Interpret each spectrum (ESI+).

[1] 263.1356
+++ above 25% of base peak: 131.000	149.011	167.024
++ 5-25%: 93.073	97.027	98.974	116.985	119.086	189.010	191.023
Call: Reads as metal adduct ion. (p = 0.50). RT 4.3 min.

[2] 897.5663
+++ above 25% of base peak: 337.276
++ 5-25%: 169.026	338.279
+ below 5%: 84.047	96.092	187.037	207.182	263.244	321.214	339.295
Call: Tentatively the lipid LPE O-16:1 (C21H44NO6P, [2M+Na]+). Another ion of the same compound would help confirm this. (p = 0.59). RT 6.0 min.

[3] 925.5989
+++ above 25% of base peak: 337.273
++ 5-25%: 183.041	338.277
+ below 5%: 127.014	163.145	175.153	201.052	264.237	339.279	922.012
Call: Best ion formula, uncertain: C44H92N2NaO12P2+. Another ion of the same compound would help confirm this. (p = 0.74). RT 6.4 min.

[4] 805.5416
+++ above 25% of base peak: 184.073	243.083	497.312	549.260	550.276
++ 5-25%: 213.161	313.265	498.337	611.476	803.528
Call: Best ion formula, uncertain: C48H78KO7+. Another ion of the same compound would help confirm this. RT 11.4 min.

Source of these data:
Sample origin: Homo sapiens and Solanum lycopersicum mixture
Acquired on: maXis
Material: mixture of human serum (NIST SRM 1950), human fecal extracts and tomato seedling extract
Serum percent: 25
Extract: 70/30 methanol/water, SPE Oasis HLB
Project: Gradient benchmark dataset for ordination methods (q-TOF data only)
